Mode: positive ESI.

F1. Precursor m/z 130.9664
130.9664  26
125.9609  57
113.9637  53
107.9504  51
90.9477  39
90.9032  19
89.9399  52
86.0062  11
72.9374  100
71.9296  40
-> Likely inorganic or metal-containing ion. Elutes at 1.7 min.

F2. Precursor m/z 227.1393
182.4042  7
160.9213  7
157.0607  100 [C6H9N2O3+ (C5H10 lost)]
97.8493  7
97.0283  11 [C5H5O2+ (C6H14N2O lost)]
95.7974  6
91.1480  6
90.8237  5
-> Tentative composition C11H19N2O3+. Elutes at 1.7 min.
Possible structures for C11H18N2O3 [M+H]+ (probability): Amobarbital, CCC1(CCC(C)C)C(=O)N=C(O)NC1=O, p=0.34; other, p=0.66

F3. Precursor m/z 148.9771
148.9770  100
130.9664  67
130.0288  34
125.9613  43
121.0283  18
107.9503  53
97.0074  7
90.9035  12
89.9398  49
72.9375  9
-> Likely inorganic or metal-containing ion. Elutes at 1.8 min.

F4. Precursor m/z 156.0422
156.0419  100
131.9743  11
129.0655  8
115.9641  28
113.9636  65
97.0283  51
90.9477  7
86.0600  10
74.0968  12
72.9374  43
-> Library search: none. No formula scored well. By mass alone: 97.0283 C5H5O2+. Elutes at 1.8 min.

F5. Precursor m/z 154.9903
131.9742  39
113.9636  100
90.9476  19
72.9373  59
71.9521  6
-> Likely inorganic or metal-containing ion. Elutes at 1.9 min.

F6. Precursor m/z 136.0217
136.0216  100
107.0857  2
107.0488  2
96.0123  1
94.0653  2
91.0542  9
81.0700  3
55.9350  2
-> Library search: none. No formula scored well. Elutes at 1.9 min.

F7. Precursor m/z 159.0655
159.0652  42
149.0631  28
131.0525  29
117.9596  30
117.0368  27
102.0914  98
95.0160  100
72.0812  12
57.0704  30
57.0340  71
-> Likely inorganic or metal-containing ion. A better scan would help confirm this. Elutes at 1.9 min.

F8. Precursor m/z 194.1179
194.1174  100 [C11H16NO2+ (precursor)]
137.0960  2
136.0474  4
135.0440  62 [C8H7O2+ (C3H9N lost)]
107.0492  4 [C7H7O+ (C4H9NO lost)]
59.0734  2
58.0656  20 [C3H8N+ (C8H8O2 lost)]
-> [M]+ of C11H16NO2; a weak lead is (4-carboxyphenyl)methyl-trimethylazanium, C[N+](C)(C)Cc1ccc(C(=O)O)cc1 or something close to it. Elutes at 1.9 min.
Possible structures for C11H16NO2 [M]+ (probability): (4-carboxyphenyl)methyl-trimethylazanium, C[N+](C)(C)Cc1ccc(C(=O)O)cc1, p=0.35; (3-carboxyphenyl)methyl-trimethylazanium, C[N+](C)(C)Cc1cccc(C(=O)O)c1, p=0.06; other, p=0.59

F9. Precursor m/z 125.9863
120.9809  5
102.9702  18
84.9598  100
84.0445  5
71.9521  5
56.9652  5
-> Reads as calcium adduct ion (CaC3H4NO2+). Elutes at 2.0 min.

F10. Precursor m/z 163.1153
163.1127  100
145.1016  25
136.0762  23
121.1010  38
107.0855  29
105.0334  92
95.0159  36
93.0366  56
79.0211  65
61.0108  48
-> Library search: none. No formula scored well. Elutes at 2.0 min.

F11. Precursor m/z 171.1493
171.1491  100 [C9H19N2O+ (precursor)]
148.9772  18
143.0854  10
141.0900  7
130.9667  7
89.0710  94 [C3H9N2O+ (C6H10 lost)]
83.0856  20 [C6H11+ (C3H8N2O lost)]
72.0446  57 [C3H6NO+ (C6H13N lost)]
58.0656  10 [C3H8N+ (C6H11NO lost)]
55.0547  7 [C4H7+ (C5H12N2O lost)]
-> [M+H]+ of C9H18N2O; best candidate, uncertain: 3-Cyclohexyl-1,1-dimethylurea, CN(C)C(=O)NC1CCCCC1. Elutes at 2.1 min.
Possible structures for C9H18N2O [M+H]+ (probability): 3-Cyclohexyl-1,1-dimethylurea, CN(C)C(=O)NC1CCCCC1, p=0.54; other, p=0.46

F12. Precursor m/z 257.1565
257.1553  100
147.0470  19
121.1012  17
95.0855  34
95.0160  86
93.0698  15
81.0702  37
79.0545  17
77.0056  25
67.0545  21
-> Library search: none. Ranked ion formulas (unconfirmed): C14H25O2S+ (94% of fragment height). If C14H25O2S+: main product ions: 147.0470 C6H11O2S+, 121.1012 C9H13+, 95.0855 C7H11+, 95.0160 C2H7O2S+, 93.0698 C7H9+, 81.0702 C6H9+, 79.0545 C6H7+, 77.0056 C2H5OS+, 67.0545 C5H7+. Elutes at 2.1 min.

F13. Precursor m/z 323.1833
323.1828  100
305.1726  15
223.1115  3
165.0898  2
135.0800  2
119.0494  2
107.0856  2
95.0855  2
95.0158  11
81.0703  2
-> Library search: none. No formula scored well. Neutral losses: H2O to 305.1726. By mass alone: 107.0856 C8H11+, 95.0855 C7H11+, 81.0703 C6H9+. Elutes at 2.1 min.

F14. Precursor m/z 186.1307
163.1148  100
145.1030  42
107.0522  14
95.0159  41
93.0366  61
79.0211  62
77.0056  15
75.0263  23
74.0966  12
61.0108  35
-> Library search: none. No formula scored well. By mass alone: 74.0966 C4H12N+. Elutes at 2.2 min.

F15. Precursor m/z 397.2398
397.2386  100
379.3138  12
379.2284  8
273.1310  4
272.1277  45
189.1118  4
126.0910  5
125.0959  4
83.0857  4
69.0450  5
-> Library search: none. No formula scored well. Neutral losses: H2O to 379.2284. By mass alone: 83.0857 C6H11+, 69.0450 C3H5N2+. Elutes at 2.2 min.

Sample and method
Acquired on: Q Exactive
This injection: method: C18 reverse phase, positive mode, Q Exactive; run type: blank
Title: CMI - SEED - Cecum Metabolomics
